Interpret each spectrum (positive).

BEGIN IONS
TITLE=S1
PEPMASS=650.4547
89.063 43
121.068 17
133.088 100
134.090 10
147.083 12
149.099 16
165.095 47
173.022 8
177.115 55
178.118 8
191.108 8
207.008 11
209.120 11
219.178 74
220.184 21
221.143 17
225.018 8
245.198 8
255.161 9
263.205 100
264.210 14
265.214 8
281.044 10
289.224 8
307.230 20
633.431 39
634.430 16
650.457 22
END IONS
Tentatively CCCCCCCCOc1ccc(COCCOCCOCCOCCOCCOCCOCCOCCOCCO)cc1 or a related isomer (C33H60O11, [M+NH4]+). Confidence 0.51. Retention time: 389 s.
Annotated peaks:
  m/z 133.088 C6H13O3+
  m/z 147.083 C10H11O+
  m/z 177.115 C8H17O4+
  m/z 191.108 C12H15O2+
  m/z 209.120 C12H17O3+
  m/z 219.178 C15H23O+
  m/z 255.161 C14H23O4+
  m/z 263.205 C17H27O2+
  m/z 307.230 C19H31O3+
  m/z 633.431 C33H61O11+ (NH3 lost)
  m/z 650.457 C33H64NO11+ (precursor)

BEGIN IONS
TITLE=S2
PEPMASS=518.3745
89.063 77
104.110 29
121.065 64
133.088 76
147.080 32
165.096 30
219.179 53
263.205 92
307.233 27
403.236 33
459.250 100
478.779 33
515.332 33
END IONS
Ion formula probably C27H52NO8+. This scan alone may not settle the call. Retention time: 390 s.

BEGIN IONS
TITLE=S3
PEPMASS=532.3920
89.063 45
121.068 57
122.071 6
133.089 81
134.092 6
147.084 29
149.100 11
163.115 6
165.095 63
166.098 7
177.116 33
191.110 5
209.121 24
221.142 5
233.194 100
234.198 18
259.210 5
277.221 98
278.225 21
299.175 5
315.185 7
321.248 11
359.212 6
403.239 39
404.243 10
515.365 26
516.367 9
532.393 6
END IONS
Ion formula probably C28H54NO8+. This scan alone may not settle the call. Confidence 0.64. Retention time: 404 s.
Annotated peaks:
  m/z 191.110 C12H15O2+
  m/z 221.142 C10H21O5+
  m/z 233.194 C16H25O+
  m/z 259.210 C18H27O+
  m/z 277.221 C18H29O2+
  m/z 315.185 C16H27O6+
  m/z 359.212 C18H31O7+
  m/z 403.239 C20H35O8+
  m/z 515.365 C28H51O8+ (NH3 lost)
  m/z 532.393 C28H54NO8+ (precursor)

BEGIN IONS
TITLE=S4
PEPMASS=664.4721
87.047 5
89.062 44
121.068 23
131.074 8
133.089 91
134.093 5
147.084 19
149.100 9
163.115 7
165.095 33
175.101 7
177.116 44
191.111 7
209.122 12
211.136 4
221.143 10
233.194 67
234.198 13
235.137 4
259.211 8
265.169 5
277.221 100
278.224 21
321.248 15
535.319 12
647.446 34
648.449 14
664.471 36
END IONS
Ion formula C34H66NO11+; adduct and structure open. This scan alone may not settle the call. Confidence 0.93. Retention time: 404 s.
Annotated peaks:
  m/z 211.136 C12H19O3+
  m/z 233.194 C16H25O+
  m/z 277.221 C18H29O2+
  m/z 535.319 C26H47O11+
  m/z 647.446 C34H63O11+ (NH3 lost)
  m/z 664.471 C34H66NO11+ (precursor)

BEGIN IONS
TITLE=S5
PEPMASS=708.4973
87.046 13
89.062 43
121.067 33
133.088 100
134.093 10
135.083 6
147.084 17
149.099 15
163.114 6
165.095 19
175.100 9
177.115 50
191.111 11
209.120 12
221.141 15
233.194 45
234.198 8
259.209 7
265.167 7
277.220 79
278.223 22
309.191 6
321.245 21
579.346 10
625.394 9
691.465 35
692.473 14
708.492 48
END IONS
C36H70NO12+; most likely C36H66O12 as [M+NH4]+. No structure assigned. Confidence 0.87. Retention time: 409 s.
Candidates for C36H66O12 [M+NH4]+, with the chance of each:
  Octoxynol-11, CC(C)(C)CC(C)(C)c1ccc(OCCOCCOCCOCCOCCOCCOCCOCCOCCOCCOCCO)cc1, p=0.44
  CCCCCCCCc1ccc(OCCOCCOCCOCCOCCOCCOCCOCCOCCOCCOCCO)cc1, p=0.20
  other, p=0.36
Annotated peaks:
  m/z 87.046 C4H7O2+
  m/z 89.062 C4H9O2+
  m/z 121.067 C8H9O+
  m/z 133.088 C6H13O3+
  m/z 135.083 C9H11O+
  m/z 149.099 C10H13O+
  m/z 163.114 C11H15O+
  m/z 177.115 C8H17O4+
  m/z 209.120 C12H17O3+
  m/z 221.141 C10H21O5+
  m/z 233.194 C16H25O+
  m/z 259.209 C18H27O+
  m/z 265.167 C12H25O6+
  m/z 277.220 C18H29O2+
  m/z 309.191 C14H29O7+
  m/z 321.245 C20H33O3+
  m/z 579.346 C28H51O12+
  m/z 691.465 C36H67O12+ (NH3 lost)
  m/z 708.492 C36H70NO12+ (precursor)

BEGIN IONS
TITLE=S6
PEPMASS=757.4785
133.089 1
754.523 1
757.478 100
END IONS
C38H70NaO13+; most likely C38H70O13 as [M+Na]+. No structure assigned. Another ion of the same compound would help confirm this. Confidence 0.87. Retention time: 409 s.
Annotated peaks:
  m/z 133.089 C6H13O3+
  m/z 757.478 C38H70NaO13+ (precursor)

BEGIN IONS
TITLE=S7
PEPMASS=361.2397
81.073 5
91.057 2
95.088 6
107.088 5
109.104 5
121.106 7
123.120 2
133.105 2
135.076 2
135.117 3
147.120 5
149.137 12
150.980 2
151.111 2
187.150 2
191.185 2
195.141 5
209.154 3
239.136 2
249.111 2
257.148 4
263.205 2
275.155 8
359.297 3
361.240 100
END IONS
Ion formula probably C20H34NaO4+. This scan alone may not settle the call. Retention time: 409 s.

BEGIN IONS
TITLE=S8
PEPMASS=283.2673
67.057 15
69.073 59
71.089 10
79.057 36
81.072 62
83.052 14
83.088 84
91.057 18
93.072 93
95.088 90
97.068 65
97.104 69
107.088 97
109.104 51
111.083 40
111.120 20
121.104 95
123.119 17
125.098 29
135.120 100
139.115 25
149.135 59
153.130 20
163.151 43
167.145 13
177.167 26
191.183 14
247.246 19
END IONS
Ion formula probably C18H35O2+. Another ion of the same compound would help confirm this. Confidence 0.74. Retention time: 423 s.
Annotated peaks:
  m/z 95.088 C7H11+
  m/z 97.104 C7H13+
  m/z 107.088 C8H11+
  m/z 109.104 C8H13+
  m/z 111.083 C7H11O+
  m/z 121.104 C9H13+
  m/z 123.119 C9H15+
  m/z 125.098 C8H13O+
  m/z 135.120 C10H15+
  m/z 139.115 C9H15O+
  m/z 149.135 C11H17+
  m/z 153.130 C10H17O+
  m/z 167.145 C11H19O+
  m/z 247.246 C18H31+ (2 H2O lost)

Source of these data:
Species: Homo sapiens
Acquired on: maXis
Preparation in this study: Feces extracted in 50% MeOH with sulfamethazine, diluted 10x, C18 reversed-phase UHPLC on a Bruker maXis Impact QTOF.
Run details: material: feces; method: C18 RP-UHPLC, Bruker maXis Impact; extract: 50% methanol; treatment: with buffer; clinical group: HIV infection with opioid and methamphetamine addiction
Dataset: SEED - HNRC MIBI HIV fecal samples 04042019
